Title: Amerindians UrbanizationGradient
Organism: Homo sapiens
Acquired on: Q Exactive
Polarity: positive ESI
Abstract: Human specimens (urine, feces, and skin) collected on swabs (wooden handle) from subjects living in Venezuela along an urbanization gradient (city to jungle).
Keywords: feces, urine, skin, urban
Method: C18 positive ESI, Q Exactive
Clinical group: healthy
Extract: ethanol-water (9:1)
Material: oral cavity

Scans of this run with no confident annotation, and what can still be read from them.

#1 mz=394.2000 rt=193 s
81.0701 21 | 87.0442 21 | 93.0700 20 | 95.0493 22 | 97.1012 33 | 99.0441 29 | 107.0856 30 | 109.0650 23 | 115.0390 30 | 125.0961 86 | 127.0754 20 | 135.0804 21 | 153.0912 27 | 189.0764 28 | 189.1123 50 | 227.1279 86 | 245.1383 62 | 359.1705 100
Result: By mass alone: 127.0754 C7H11O2+, 115.0390 C5H7O3+, 109.0650 C7H9O+, 107.0856 C8H11+, 99.0441 C5H7O2+, 97.1012 C7H13+, 95.0493 C6H7O+, 93.0700 C7H9+, 87.0442 C4H7O2+, 81.0701 C6H9+. No confident formula. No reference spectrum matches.

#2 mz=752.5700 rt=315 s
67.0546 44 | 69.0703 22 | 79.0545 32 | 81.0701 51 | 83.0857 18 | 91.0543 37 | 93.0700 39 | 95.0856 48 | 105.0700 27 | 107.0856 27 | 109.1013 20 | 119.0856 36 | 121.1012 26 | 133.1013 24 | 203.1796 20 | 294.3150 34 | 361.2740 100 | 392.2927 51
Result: By mass alone: 119.0856 C9H11+, 109.1013 C8H13+, 107.0856 C8H11+, 105.0700 C8H9+, 95.0856 C7H11+, 93.0700 C7H9+, 91.0543 C7H7+, 83.0857 C6H11+, 81.0701 C6H9+, 79.0545 C6H7+, 69.0703 C5H9+, 67.0546 C5H7+. Tentative formulas, best first: C43H78NO9+ (score 0.22, explains 100%). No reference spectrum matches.

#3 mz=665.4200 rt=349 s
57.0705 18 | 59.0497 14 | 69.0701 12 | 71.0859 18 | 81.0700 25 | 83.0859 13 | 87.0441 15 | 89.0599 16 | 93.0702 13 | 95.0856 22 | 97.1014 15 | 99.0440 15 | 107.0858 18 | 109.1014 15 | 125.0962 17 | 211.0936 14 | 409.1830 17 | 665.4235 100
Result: Tentative composition C35H62NaO10+.
Peaks:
- m/z 57.0705 C4H9+
- m/z 59.0497 C3H7O+
- m/z 69.0701 C5H9+
- m/z 71.0859 C5H11+
- m/z 81.0700 C6H9+
- m/z 83.0859 C6H11+
- m/z 87.0441 C4H7O2+
- m/z 93.0702 C7H9+
- m/z 95.0856 C7H11+
- m/z 97.1014 C7H13+
- m/z 99.0440 C5H7O2+
- m/z 107.0858 C8H11+
- m/z 109.1014 C8H13+
- m/z 211.0936 C9H16NaO4+
- m/z 409.1830 C19H30NaO8+
- m/z 665.4235 precursor

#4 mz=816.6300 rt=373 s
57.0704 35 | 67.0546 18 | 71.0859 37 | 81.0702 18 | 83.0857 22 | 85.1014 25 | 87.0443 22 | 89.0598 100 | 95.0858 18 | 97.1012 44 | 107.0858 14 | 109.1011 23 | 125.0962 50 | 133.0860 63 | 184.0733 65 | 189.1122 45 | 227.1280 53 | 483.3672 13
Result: By mass alone: 109.1011 C8H13+, 107.0858 C8H11+, 97.1012 C7H13+, 95.0858 C7H11+, 89.0598 C4H9O2+, 87.0443 C4H7O2+, 85.1014 C6H13+, 83.0857 C6H11+, 81.0702 C6H9+, 71.0859 C5H11+, 67.0546 C5H7+, 57.0704 C4H9+. No confident formula. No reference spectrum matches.

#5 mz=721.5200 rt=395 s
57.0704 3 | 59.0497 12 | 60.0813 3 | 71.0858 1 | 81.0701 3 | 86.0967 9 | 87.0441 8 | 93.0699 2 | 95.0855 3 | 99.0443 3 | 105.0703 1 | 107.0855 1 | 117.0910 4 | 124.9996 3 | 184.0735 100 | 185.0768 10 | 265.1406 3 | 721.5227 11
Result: By mass alone: 87.0441 C4H7O2+, 86.0967 C5H12N+, 59.0497 C3H7O+. No confident formula. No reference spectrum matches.

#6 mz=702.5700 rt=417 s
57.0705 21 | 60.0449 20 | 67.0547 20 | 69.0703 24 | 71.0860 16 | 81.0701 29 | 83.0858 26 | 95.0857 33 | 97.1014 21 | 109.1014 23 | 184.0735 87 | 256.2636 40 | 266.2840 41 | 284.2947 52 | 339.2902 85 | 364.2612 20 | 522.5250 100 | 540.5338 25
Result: By mass alone: 109.1014 C8H13+, 97.1014 C7H13+, 95.0857 C7H11+, 83.0858 C6H11+, 81.0701 C6H9+, 71.0860 C5H11+, 69.0703 C5H9+, 67.0547 C5H7+, 60.0449 C2H6NO+, 57.0705 C4H9+. Tentative formulas, best first: C40H80NO6S+ (score 0.12, explains 100%). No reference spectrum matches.

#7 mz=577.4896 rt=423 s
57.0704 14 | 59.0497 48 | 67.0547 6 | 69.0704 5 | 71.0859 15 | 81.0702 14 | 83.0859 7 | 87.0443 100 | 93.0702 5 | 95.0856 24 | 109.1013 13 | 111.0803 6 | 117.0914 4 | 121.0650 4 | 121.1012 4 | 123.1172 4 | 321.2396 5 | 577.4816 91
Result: By mass alone: 109.1013 C8H13+, 95.0856 C7H11+, 87.0443 C4H7O2+, 83.0859 C6H11+, 81.0702 C6H9+, 71.0859 C5H11+, 67.0547 C5H7+, 59.0497 C3H7O+, 57.0704 C4H9+. No confident formula. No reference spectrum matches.

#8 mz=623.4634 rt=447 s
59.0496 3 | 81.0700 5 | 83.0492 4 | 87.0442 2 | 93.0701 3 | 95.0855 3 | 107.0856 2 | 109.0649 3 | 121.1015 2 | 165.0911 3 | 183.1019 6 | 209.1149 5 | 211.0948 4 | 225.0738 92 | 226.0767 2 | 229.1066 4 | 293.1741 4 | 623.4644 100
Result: Tentative composition C38H64NaO5+. Another ion of the same compound would help confirm this. (p = 0.56).
Peaks:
- m/z 81.0700 C6H9+
- m/z 83.0492 C5H7O+
- m/z 183.1019 C10H15O3+
- m/z 209.1149 C10H18NaO3+
- m/z 211.0948 C9H16NaO4+
- m/z 225.0738 C9H14NaO5+
- m/z 229.1066 C11H17O5+
- m/z 293.1741 C17H25O4+
- m/z 623.4644 precursor

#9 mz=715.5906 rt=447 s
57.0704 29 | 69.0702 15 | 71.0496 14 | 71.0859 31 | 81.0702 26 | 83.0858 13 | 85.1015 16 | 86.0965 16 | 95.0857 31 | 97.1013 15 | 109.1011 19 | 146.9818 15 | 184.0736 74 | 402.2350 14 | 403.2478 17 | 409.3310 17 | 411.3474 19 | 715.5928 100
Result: By mass alone: 109.1011 C8H13+, 97.1013 C7H13+, 95.0857 C7H11+, 86.0965 C5H12N+, 85.1015 C6H13+, 83.0858 C6H11+, 81.0702 C6H9+, 71.0859 C5H11+, 71.0496 C4H7O+, 69.0702 C5H9+, 57.0704 C4H9+. No confident formula. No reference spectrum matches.

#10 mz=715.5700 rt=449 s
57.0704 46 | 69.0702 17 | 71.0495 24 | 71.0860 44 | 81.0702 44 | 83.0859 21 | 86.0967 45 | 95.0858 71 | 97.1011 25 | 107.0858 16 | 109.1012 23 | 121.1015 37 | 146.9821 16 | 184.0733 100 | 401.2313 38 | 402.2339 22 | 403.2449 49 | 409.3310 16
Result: By mass alone: 109.1012 C8H13+, 107.0858 C8H11+, 97.1011 C7H13+, 95.0858 C7H11+, 86.0967 C5H12N+, 83.0859 C6H11+, 81.0702 C6H9+, 71.0860 C5H11+, 71.0495 C4H7O+, 69.0702 C5H9+, 57.0704 C4H9+. No confident formula. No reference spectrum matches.

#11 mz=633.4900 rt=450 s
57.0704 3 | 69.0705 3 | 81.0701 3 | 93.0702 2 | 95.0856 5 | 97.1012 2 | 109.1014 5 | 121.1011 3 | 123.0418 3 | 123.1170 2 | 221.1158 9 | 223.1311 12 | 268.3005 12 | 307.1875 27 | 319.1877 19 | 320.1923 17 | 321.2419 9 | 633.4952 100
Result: By mass alone: 123.1170 C9H15+, 109.1014 C8H13+, 97.1012 C7H13+, 95.0856 C7H11+, 93.0702 C7H9+, 81.0701 C6H9+, 69.0705 C5H9+, 57.0704 C4H9+. No confident formula. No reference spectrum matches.

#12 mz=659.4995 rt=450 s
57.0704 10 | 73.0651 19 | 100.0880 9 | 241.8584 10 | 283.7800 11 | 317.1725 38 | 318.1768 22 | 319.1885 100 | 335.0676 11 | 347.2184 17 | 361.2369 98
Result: By mass alone: 73.0651 C4H9O+, 57.0704 C4H9+. No confident formula. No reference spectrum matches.

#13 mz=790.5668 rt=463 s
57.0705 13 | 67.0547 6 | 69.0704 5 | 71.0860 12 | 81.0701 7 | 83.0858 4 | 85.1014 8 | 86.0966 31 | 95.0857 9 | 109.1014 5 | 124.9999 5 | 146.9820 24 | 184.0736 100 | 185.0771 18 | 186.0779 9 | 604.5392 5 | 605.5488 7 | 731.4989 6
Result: Tentative composition C44H82NNaO7P+. Likely class: Glycerophospholipids. (p = 0.56).
Peaks:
- m/z 57.0705 C4H9+
- m/z 67.0547 C5H7+
- m/z 69.0704 C5H9+
- m/z 71.0860 C5H11+
- m/z 81.0701 C6H9+
- m/z 83.0858 C6H11+
- m/z 85.1014 C6H13+
- m/z 86.0966 C5H12N+
- m/z 95.0857 C7H11+
- m/z 109.1014 C8H13+
- m/z 146.9820 C2H5NaO4P+
- m/z 731.4989 C41H73NaO7P+ (loss of C3H9N)

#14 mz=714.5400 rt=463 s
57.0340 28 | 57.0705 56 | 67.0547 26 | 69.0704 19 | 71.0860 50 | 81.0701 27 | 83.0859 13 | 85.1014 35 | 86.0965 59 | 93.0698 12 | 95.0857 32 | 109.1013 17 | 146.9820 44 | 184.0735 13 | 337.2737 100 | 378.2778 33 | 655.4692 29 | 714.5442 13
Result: Tentative composition C40H77NO7P+. This scan alone may not settle the call. (p = 0.69).
Peaks:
- m/z 57.0340 C3H5O+
- m/z 57.0705 C4H9+
- m/z 67.0547 C5H7+
- m/z 69.0704 C5H9+
- m/z 71.0860 C5H11+
- m/z 81.0701 C6H9+
- m/z 83.0859 C6H11+
- m/z 85.1014 C6H13+
- m/z 86.0965 C5H12N+
- m/z 93.0698 C7H9+
- m/z 95.0857 C7H11+
- m/z 109.1013 C8H13+
- m/z 184.0735 C5H15NO4P+
- m/z 337.2737 C21H37O3+
- m/z 655.4692 C37H68O7P+ (loss of C3H9N)
- m/z 714.5442 precursor
